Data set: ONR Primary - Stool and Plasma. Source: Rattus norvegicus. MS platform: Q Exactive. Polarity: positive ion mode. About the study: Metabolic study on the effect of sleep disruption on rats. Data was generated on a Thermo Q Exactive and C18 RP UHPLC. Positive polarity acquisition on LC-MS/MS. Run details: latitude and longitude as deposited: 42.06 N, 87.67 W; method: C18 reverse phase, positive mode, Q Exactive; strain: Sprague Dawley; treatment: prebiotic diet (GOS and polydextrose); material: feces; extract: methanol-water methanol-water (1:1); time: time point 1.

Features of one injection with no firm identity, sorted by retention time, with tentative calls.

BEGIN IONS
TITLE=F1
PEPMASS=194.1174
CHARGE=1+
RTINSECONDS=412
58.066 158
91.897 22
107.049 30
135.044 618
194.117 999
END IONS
[M]+ of C11H16NO2; best candidate, uncertain: (4-carboxyphenyl)methyl-trimethylazanium, C[N+](C)(C)Cc1ccc(C(=O)O)cc1.
Chance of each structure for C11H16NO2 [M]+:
- 58% (4-carboxyphenyl)methyl-trimethylazanium, C[N+](C)(C)Cc1ccc(C(=O)O)cc1
- 6% (3-carboxyphenyl)methyl-trimethylazanium, C[N+](C)(C)Cc1cccc(C(=O)O)c1
- 36% other
Peak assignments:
- 194.117 C11H16NO2+ (precursor)
- 135.044 C8H7O2+
- 107.049 C7H7O+
- 58.066 C3H8N+

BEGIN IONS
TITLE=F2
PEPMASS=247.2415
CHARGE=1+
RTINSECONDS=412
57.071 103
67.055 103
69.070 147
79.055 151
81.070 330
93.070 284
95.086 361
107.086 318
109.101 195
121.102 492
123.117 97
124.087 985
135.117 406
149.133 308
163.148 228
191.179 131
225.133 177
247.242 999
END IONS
The ion is C18H31+.
Chance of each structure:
- 16% octadeca-7,9,12-trien-6-ol, CCCCCC=CCC=CC=CC(O)CCCCC as [M+H-H2O]+
- 8% octadeca-9,12,15-trien-8-ol, CCC=CCC=CCC=CC(O)CCCCCCC as [M+H-H2O]+
- 6% octadeca-3,6,9,12-tetraene, CCC=CCC=CCC=CCC=CCCCCC as [M+H]+
- 70% other
Peak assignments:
- 247.242 C18H31+ (precursor)
- 191.179 C14H23+
- 163.148 C12H19+
- 149.133 C11H17+
- 135.117 C10H15+
- 123.117 C9H15+
- 121.102 C9H13+
- 109.101 C8H13+
- 107.086 C8H11+
- 95.086 C7H11+
- 93.070 C7H9+
- 81.070 C6H9+
- 79.055 C6H7+
- 69.070 C5H9+
- 67.055 C5H7+
- 57.071 C4H9+

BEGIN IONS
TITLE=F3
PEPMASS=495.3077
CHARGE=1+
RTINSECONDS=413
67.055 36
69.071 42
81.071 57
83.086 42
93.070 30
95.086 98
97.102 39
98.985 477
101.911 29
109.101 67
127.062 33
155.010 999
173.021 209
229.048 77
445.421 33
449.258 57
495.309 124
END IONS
C24H48O8P+; most likely C24H47O8P as [M+H]+. No structure assigned. Class: Glycerophospholipids.
Peak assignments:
- 495.309 C24H48O8P+ (precursor)
- 229.048 C6H14O7P+
- 173.021 C3H10O6P+
- 155.010 C3H8O5P+
- 109.101 C8H13+
- 98.985 H4O4P+
- 95.086 C7H11+
- 83.086 C6H11+
- 81.071 C6H9+
- 69.071 C5H9+

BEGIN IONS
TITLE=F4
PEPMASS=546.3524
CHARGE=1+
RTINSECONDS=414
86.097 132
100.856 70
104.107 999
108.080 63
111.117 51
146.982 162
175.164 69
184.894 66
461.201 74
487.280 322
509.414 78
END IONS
A weak lead: LPC 18:0, C26H54NO7P, [M+Na]+.
Peak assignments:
- 487.280 C23H45NaO7P+
- 146.982 C2H5NaO4P+
- 111.117 C8H15+
- 104.107 C5H14NO+
- 86.097 C5H12N+

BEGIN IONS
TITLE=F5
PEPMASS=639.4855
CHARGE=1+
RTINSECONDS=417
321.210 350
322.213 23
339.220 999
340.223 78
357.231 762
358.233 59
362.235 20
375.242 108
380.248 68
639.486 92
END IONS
Ranked ion formulas (unconfirmed): C36H68N2O5P+ 0.10.

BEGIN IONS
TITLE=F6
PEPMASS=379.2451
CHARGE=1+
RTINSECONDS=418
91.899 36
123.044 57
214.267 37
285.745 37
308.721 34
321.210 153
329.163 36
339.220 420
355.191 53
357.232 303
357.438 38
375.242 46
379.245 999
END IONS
The ion is C20H36NaO5+. Another ion of the same compound would help confirm this.

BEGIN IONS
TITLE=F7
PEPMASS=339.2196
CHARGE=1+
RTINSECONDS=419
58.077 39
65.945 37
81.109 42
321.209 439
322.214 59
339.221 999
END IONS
Ranked ion formulas (unconfirmed): C19H32ClN2O+ 0.11. Neutral losses: H2O to 321.209.

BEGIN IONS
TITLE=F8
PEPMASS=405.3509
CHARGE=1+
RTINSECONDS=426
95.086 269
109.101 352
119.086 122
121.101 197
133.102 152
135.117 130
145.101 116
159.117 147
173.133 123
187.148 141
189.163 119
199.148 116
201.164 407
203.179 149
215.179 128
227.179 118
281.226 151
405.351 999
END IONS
Best ion formula, uncertain: C30H45+.
Peak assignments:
- 405.351 C30H45+ (precursor)
- 281.226 C21H29+
- 227.179 C17H23+
- 215.179 C16H23+
- 203.179 C15H23+
- 201.164 C15H21+
- 199.148 C15H19+
- 189.163 C14H21+
- 187.148 C14H19+
- 173.133 C13H17+
- 159.117 C12H15+
- 145.101 C11H13+
- 135.117 C10H15+
- 133.102 C10H13+
- 121.101 C9H13+
- 119.086 C9H11+
- 109.101 C8H13+
- 95.086 C7H11+

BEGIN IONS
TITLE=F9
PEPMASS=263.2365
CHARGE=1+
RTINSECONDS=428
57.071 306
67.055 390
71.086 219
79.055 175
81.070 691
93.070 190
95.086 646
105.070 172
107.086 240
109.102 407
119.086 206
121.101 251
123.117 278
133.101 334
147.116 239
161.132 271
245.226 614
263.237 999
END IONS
The ion is C18H31O+. Class: Fatty Acyls.
Peak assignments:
- 263.237 C18H31O+ (precursor)
- 245.226 C18H29+
- 161.132 C12H17+
- 147.116 C11H15+
- 133.101 C10H13+
- 123.117 C9H15+
- 121.101 C9H13+
- 119.086 C9H11+
- 109.102 C8H13+
- 107.086 C8H11+
- 105.070 C8H9+
- 95.086 C7H11+
- 93.070 C7H9+
- 81.070 C6H9+
- 79.055 C6H7+
- 71.086 C5H11+
- 67.055 C5H7+
- 57.071 C4H9+

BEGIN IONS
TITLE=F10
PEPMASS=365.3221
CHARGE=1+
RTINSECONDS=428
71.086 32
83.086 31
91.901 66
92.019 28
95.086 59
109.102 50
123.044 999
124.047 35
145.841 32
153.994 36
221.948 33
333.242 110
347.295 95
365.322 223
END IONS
Best ion formula, uncertain: C27H41+. A better scan would help confirm this. Some main peaks are unassigned, so the spectrum may be mixed.

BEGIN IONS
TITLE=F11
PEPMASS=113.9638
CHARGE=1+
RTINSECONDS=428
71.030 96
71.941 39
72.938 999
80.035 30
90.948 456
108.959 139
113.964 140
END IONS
Probably not a sample metabolite as such: iron adduct ion, FeC2H4NO+.

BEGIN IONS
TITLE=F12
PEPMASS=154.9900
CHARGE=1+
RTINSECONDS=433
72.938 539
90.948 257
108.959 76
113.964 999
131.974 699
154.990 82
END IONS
Reads as inorganic or metal-containing ion.

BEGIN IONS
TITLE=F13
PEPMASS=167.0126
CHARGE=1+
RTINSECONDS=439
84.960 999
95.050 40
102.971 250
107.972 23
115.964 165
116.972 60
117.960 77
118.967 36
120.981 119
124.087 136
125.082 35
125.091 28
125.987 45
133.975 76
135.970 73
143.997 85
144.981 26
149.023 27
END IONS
Reads as inorganic or metal-containing ion.

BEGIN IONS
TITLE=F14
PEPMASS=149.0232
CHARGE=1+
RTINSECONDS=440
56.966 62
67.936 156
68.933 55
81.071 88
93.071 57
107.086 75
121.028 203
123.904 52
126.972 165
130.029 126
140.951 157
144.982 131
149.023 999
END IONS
Best ion formula, uncertain: C8H5O3+.

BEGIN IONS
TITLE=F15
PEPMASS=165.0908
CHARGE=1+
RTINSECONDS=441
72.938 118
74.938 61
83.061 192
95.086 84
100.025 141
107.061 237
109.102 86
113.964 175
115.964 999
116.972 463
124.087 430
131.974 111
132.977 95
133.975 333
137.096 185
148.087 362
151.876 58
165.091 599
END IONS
Best ion formula, uncertain: C10H13O2+. Some main peaks are unassigned, so the spectrum may be mixed.

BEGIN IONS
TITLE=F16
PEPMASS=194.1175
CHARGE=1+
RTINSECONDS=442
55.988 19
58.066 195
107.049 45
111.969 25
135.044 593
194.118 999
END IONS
[M]+ of C11H16NO2; best candidate, uncertain: (4-carboxyphenyl)methyl-trimethylazanium, C[N+](C)(C)Cc1ccc(C(=O)O)cc1.
Chance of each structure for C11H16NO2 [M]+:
- 58% (4-carboxyphenyl)methyl-trimethylazanium, C[N+](C)(C)Cc1ccc(C(=O)O)cc1
- 6% (3-carboxyphenyl)methyl-trimethylazanium, C[N+](C)(C)Cc1cccc(C(=O)O)c1
- 36% other
Peak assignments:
- 194.118 C11H16NO2+ (precursor)
- 135.044 C8H7O2+
- 107.049 C7H7O+
- 58.066 C3H8N+

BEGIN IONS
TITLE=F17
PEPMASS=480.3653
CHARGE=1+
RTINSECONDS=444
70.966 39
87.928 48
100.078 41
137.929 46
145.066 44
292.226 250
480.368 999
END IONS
Best ion formula, uncertain: C26H51NNaO5+.
Peak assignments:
- 480.368 C26H51NNaO5+ (precursor)
- 292.226 C16H31NNaO2+
- 145.066 C10H9O+

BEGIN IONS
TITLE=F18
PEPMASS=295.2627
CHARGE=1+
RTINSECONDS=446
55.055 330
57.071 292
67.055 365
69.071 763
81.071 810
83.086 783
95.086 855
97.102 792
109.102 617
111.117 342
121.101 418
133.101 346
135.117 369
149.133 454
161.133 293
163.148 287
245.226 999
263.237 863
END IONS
A weak lead: FA 18:1;O methyl ester, C19H36O3, [M+H-H2O]+.
Peak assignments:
- 263.237 C18H31O+
- 245.226 C18H29+
- 163.148 C12H19+
- 161.133 C12H17+
- 149.133 C11H17+
- 135.117 C10H15+
- 133.101 C10H13+
- 121.101 C9H13+
- 111.117 C8H15+
- 109.102 C8H13+
- 97.102 C7H13+
- 95.086 C7H11+
- 83.086 C6H11+
- 81.071 C6H9+
- 69.071 C5H9+
- 67.055 C5H7+
- 57.071 C4H9+
- 55.055 C4H7+

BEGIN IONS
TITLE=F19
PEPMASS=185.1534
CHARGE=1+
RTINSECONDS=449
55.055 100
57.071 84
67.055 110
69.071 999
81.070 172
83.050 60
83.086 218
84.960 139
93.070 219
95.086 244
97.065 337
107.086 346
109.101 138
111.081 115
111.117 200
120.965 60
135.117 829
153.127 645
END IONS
C11H21O2+; most likely C11H20O2 as [M+H]+. No structure assigned.
Peak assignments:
- 153.127 C10H17O+
- 135.117 C10H15+
- 111.117 C8H15+
- 111.081 C7H11O+
- 109.101 C8H13+
- 107.086 C8H11+
- 97.065 C6H9O+
- 95.086 C7H11+
- 93.070 C7H9+
- 83.086 C6H11+
- 83.050 C5H7O+
- 81.070 C6H9+
- 69.071 C5H9+
- 67.055 C5H7+
- 57.071 C4H9+
- 55.055 C4H7+

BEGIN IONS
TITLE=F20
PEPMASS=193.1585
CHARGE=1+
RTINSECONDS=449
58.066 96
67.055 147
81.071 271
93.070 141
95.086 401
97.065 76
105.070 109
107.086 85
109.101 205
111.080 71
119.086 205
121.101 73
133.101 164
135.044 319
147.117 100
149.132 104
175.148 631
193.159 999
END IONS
C13H21O+; most likely C13H20O as [M+H]+. No structure assigned.
Peak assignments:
- 193.159 C13H21O+ (precursor)
- 175.148 C13H19+
- 149.132 C11H17+
- 147.117 C11H15+
- 133.101 C10H13+
- 121.101 C9H13+
- 119.086 C9H11+
- 111.080 C7H11O+
- 109.101 C8H13+
- 107.086 C8H11+
- 105.070 C8H9+
- 97.065 C6H9O+
- 95.086 C7H11+
- 93.070 C7H9+
- 81.071 C6H9+
- 67.055 C5H7+

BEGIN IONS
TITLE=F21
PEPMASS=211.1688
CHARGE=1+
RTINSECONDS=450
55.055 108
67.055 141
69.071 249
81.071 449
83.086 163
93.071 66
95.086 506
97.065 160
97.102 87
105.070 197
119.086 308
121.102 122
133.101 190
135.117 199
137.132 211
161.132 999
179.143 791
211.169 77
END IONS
A weak lead: FA 12:2 methyl ester, C13H22O2, [M+H]+.
Peak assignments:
- 211.169 C13H23O2+ (precursor)
- 179.143 C12H19O+
- 161.132 C12H17+
- 137.132 C10H17+
- 135.117 C10H15+
- 133.101 C10H13+
- 121.102 C9H13+
- 105.070 C8H9+
- 97.102 C7H13+
- 97.065 C6H9O+
- 95.086 C7H11+
- 93.071 C7H9+
- 83.086 C6H11+
- 81.071 C6H9+
- 69.071 C5H9+
- 67.055 C5H7+
- 55.055 C4H7+

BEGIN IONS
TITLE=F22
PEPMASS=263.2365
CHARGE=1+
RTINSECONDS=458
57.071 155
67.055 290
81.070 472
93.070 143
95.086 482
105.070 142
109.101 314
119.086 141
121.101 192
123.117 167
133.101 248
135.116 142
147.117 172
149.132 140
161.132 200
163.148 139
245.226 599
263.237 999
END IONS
The ion is C18H31O+. Class: Fatty Acyls.
Peak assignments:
- 263.237 C18H31O+ (precursor)
- 245.226 C18H29+
- 163.148 C12H19+
- 161.132 C12H17+
- 149.132 C11H17+
- 147.117 C11H15+
- 135.116 C10H15+
- 133.101 C10H13+
- 123.117 C9H15+
- 121.101 C9H13+
- 119.086 C9H11+
- 109.101 C8H13+
- 105.070 C8H9+
- 95.086 C7H11+
- 93.070 C7H9+
- 81.070 C6H9+
- 67.055 C5H7+
- 57.071 C4H9+

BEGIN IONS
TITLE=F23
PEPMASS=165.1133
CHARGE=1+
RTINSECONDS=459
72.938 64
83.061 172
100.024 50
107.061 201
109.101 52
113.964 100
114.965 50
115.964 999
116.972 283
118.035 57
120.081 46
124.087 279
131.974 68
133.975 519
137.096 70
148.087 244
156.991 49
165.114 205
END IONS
Best ion formula, uncertain: C8H13N4+. Some main peaks are unassigned, so the spectrum may be mixed.

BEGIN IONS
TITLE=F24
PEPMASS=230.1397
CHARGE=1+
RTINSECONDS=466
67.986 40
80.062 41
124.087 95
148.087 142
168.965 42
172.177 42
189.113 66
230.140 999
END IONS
The ion is C12H16N5+. A better scan would help confirm this.
Peak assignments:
- 230.140 C12H16N5+ (precursor)
- 189.113 C10H13N4+
- 148.087 C8H10N3+
- 124.087 C6H10N3+

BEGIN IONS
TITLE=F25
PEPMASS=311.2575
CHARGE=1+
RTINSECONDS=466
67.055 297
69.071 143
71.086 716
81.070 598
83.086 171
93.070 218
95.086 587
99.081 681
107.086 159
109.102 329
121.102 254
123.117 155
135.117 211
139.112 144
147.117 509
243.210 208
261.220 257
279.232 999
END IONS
A weak lead: FA 18:2;O methyl ester, C19H34O3, [M+H]+.
Peak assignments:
- 279.232 C18H31O2+
- 243.210 C18H27+
- 147.117 C11H15+
- 139.112 C9H15O+
- 135.117 C10H15+
- 123.117 C9H15+
- 121.102 C9H13+
- 109.102 C8H13+
- 107.086 C8H11+
- 99.081 C6H11O+
- 95.086 C7H11+
- 93.070 C7H9+
- 83.086 C6H11+
- 81.070 C6H9+
- 71.086 C5H11+
- 69.071 C5H9+
- 67.055 C5H7+
